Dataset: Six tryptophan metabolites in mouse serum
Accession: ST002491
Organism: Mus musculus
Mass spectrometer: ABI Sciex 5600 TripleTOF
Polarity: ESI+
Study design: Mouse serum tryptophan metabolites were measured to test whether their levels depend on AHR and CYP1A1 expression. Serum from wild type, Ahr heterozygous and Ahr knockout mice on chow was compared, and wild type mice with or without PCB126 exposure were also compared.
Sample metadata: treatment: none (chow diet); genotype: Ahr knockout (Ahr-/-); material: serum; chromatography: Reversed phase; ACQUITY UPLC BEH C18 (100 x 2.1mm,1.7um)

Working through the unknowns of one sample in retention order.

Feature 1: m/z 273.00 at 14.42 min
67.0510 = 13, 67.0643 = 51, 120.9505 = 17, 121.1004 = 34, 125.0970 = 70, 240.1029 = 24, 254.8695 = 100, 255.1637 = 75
Reads as inorganic or metal-containing ion. This scan alone may not settle the call. Confidence 0.78.

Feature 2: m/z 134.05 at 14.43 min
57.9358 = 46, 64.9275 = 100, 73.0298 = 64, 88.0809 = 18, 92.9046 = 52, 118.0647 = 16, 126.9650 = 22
Reads as inorganic or metal-containing ion. Confidence 0.80.

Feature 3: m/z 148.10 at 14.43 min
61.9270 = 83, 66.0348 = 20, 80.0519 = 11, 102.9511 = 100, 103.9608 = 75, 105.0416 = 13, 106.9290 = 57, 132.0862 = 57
Reads as inorganic or metal-containing ion. This scan alone may not settle the call. Confidence 0.78.

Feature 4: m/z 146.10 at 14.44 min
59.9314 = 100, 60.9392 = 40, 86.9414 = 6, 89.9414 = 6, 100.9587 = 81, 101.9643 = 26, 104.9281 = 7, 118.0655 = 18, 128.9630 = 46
Reads as inorganic or metal-containing ion. Confidence 0.80.

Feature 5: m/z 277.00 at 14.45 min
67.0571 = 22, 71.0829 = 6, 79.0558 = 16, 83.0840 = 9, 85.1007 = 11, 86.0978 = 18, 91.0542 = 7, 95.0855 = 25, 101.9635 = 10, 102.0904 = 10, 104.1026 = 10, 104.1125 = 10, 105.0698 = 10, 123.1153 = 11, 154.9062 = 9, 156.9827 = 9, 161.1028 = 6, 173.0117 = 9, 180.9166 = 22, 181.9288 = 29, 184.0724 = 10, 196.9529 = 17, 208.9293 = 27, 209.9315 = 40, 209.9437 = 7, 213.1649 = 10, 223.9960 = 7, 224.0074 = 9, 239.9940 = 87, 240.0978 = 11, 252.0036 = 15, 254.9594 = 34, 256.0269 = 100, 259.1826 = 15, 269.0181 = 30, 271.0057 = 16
Fragments with one fitting formula: 91.0542 C7H7+.

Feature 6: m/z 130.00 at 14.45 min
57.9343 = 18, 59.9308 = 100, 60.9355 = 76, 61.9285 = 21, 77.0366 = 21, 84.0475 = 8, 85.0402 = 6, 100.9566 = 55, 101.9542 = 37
Reads as inorganic or metal-containing ion. Confidence 0.80.

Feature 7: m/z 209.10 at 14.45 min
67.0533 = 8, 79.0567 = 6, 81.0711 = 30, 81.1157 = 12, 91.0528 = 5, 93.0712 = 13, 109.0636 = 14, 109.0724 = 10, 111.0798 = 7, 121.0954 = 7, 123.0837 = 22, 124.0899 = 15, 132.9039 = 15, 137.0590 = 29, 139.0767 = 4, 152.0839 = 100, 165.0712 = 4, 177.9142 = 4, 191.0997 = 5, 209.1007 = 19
Reads as inorganic or metal-containing ion. This scan alone may not settle the call. Confidence 0.78.

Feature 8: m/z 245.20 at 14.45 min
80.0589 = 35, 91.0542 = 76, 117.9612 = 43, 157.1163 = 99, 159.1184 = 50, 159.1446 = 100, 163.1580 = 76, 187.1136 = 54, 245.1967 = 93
Reads as inorganic or metal-containing ion. This scan alone may not settle the call. Confidence 0.78.

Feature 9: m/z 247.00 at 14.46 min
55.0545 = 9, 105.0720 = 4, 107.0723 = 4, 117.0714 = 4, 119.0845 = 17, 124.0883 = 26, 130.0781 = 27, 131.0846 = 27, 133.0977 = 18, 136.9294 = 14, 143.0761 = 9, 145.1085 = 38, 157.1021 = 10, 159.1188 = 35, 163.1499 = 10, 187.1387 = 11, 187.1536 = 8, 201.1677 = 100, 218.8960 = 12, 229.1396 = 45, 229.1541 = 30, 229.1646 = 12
Reads as inorganic or metal-containing ion. This scan alone may not settle the call. Confidence 0.78.

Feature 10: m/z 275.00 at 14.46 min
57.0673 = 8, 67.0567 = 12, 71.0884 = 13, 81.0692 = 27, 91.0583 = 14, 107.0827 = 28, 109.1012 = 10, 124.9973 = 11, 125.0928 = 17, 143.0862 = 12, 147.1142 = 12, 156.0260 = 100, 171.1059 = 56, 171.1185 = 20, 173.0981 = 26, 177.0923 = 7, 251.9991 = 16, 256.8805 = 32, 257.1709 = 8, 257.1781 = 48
Reads as inorganic or metal-containing ion. This scan alone may not settle the call. Confidence 0.78.

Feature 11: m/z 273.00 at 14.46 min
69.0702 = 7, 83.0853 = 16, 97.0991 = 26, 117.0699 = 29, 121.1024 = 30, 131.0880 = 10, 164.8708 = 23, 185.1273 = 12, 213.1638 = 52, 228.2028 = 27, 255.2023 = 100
Reads as inorganic or metal-containing ion. This scan alone may not settle the call. Confidence 0.78.

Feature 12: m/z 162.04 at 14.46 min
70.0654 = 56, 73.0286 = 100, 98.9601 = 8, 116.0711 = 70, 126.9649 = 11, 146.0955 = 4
Fragments with one fitting formula: 73.0286 C3H5O2+.

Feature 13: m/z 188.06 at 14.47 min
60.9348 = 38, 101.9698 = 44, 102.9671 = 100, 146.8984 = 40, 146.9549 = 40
Reads as inorganic or metal-containing ion. This scan alone may not settle the call. Confidence 0.78.

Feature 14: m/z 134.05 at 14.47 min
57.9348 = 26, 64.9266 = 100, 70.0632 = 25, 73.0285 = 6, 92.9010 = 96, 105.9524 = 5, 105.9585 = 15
Reads as inorganic or metal-containing ion. Confidence 0.80.

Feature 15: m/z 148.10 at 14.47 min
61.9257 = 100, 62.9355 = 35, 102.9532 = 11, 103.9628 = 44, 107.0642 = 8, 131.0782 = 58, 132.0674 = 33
Reads as inorganic or metal-containing ion. This scan alone may not settle the call. Confidence 0.78.
